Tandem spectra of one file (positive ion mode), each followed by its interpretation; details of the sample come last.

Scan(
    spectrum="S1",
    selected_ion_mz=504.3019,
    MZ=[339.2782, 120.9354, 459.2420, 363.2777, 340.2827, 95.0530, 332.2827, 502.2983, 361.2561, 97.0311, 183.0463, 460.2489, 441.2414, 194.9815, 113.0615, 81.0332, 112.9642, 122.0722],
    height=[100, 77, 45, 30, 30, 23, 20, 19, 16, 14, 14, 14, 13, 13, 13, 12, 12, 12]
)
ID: Losses from the precursor: C2H7N to 459.2420. RT 334 s.

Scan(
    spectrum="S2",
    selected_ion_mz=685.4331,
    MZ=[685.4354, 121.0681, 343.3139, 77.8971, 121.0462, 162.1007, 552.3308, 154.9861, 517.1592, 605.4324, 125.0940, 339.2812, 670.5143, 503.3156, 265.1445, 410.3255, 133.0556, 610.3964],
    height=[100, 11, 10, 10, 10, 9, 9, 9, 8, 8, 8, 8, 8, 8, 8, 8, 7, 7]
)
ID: Ion formula probably C42H63NaO4P+. This ion alone may not settle the call. RT 410 s.

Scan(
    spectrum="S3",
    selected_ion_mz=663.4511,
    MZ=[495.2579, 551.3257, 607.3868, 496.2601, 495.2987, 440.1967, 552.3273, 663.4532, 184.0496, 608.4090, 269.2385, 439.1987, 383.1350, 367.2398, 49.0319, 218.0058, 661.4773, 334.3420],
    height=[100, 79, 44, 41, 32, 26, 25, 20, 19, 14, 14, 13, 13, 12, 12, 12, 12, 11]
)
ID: The ion is C42H64O4P+. Much of the strong signal is not assigned to this ion. RT 430 s.

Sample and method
Organism: Homo sapiens
Mass spectrometer: maXis
Method: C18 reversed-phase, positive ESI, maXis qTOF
Material: sputum
Title: Cross Sectional CF Sputum Samples
